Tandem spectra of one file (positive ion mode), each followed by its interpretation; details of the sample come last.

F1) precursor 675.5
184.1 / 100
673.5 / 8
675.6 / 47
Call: Ion formula probably C37H76N2O6P+. This scan alone may not settle the call. Retention time: 440 s. Energy setting: 20.

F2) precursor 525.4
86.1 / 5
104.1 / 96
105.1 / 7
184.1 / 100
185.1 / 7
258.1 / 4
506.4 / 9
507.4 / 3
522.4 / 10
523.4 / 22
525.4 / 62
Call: Composition C26H55NO7P+; not identified further. The selected precursor is its M+1 isotope peak. Retention time: 460 s. Energy setting: 20.

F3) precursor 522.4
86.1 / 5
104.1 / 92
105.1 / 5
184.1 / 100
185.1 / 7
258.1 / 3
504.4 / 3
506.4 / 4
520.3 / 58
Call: Composition C26H53NO7P+; not identified further. This scan alone may not settle the call. Retention time: 460 s. Energy setting: 20.

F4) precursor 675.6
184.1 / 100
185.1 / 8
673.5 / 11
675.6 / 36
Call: Composition C37H76N2O6P+; not identified further. This scan alone may not settle the call. Retention time: 461 s. Energy setting: 20.

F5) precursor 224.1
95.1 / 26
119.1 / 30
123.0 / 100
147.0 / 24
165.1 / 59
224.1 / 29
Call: Ion formula probably C9H19N3NaO2+. This ion alone may not settle the call. Retention time: 462 s. Energy setting: 20.

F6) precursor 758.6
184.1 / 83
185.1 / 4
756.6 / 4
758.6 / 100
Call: Composition C42H81NO8P+; not identified further. This scan alone may not settle the call. Retention time: 470 s. Energy setting: 20.

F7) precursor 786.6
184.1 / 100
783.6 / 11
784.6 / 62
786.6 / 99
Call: Ion formula probably C44H85NO8P+. This scan alone may not settle the call. Retention time: 501 s. Energy setting: 20.

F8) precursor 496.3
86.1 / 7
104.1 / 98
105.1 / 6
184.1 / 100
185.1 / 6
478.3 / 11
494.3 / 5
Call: Composition C24H51NO7P+; not identified further. This scan alone may not settle the call. Retention time: 512 s. Energy setting: 20.

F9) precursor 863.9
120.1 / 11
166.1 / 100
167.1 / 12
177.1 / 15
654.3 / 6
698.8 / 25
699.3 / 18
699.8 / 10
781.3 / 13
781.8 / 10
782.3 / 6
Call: Reads as multiply charged ion. This ion alone may not settle the call. Estimated probability 0.90. Retention time: 537 s. Energy setting: 20.

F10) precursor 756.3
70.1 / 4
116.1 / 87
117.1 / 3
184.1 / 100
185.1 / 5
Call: Reads as multiply charged ion. This ion alone may not settle the call. Estimated probability 0.90. Retention time: 543 s. Energy setting: 20.

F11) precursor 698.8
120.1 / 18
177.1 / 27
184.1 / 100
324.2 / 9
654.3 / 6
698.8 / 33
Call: Reads as multiply charged ion. This ion alone may not settle the call. Estimated probability 0.90. Retention time: 549 s. Energy setting: 20.

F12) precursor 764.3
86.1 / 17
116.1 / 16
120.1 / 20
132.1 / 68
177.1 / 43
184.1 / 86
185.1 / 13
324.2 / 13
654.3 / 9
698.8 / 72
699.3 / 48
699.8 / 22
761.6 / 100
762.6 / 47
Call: Reads as multiply charged ion. This ion alone may not settle the call. Estimated probability 0.90. Retention time: 555 s. Energy setting: 20.

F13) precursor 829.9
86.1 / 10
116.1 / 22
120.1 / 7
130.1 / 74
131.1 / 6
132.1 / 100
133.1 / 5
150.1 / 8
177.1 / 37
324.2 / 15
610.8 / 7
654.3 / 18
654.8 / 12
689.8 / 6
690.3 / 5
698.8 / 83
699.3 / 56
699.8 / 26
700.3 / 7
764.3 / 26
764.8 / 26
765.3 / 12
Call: Reads as multiply charged ion. This ion alone may not settle the call. Estimated probability 0.90. Retention time: 556 s. Energy setting: 20.

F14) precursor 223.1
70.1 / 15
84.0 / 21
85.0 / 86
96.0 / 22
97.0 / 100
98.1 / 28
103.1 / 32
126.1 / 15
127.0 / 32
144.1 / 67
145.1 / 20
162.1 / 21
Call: Ion formula probably C9H17O6+. The selected precursor is its M+2 isotope peak. Retention time: 635 s. Energy setting: 20.

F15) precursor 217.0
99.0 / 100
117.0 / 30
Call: Reads as inorganic or metal-containing ion. This scan alone may not settle the call. Estimated probability 0.78. Retention time: 664 s. Energy setting: 20.

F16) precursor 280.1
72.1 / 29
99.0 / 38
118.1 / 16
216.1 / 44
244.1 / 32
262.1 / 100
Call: Composition C11H22NO7+; not identified further. This scan alone may not settle the call. Retention time: 667 s. Energy setting: 20.

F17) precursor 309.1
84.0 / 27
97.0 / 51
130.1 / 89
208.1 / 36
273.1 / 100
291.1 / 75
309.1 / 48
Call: Ion formula probably C16H21O6+. This spectrum alone may not be enough to confirm it. Retention time: 691 s. Energy setting: 20.

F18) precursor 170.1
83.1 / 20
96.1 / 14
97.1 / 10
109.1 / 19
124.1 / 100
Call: Ion formula probably C7H12N3O2+. This scan alone may not settle the call. Retention time: 701 s. Energy setting: 20.

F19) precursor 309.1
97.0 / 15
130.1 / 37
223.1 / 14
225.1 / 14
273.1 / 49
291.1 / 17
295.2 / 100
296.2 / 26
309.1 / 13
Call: Composition C11H21N2O8+; not identified further. This scan alone may not settle the call. Retention time: 776 s. Energy setting: 20.

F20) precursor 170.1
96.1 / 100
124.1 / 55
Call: Composition C7H12N3O2+; not identified further. This scan alone may not settle the call. Retention time: 852 s. Energy setting: 20.

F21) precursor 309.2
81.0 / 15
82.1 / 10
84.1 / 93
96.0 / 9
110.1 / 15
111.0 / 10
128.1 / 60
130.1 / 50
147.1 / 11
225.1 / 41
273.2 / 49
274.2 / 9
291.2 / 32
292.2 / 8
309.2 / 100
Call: Ion formula probably C17H25O5+. This spectrum alone may not be enough to confirm it. Retention time: 945 s. Energy setting: 20.

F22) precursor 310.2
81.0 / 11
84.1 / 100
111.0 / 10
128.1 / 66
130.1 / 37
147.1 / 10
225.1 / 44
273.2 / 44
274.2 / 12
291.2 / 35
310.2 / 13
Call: Ion formula probably C20H24NO2+. This spectrum alone may not be enough to confirm it. Retention time: 948 s. Energy setting: 20.

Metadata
Organism: Homo sapiens
Acquired on: Bruker Impact II QqTOF
Material: serum
Method: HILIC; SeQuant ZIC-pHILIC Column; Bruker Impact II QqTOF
Clinical group: decompensated NAFLD-related cirrhosis
Sample: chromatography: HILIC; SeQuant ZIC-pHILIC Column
Title: Cirrhosis-related metabolomics study
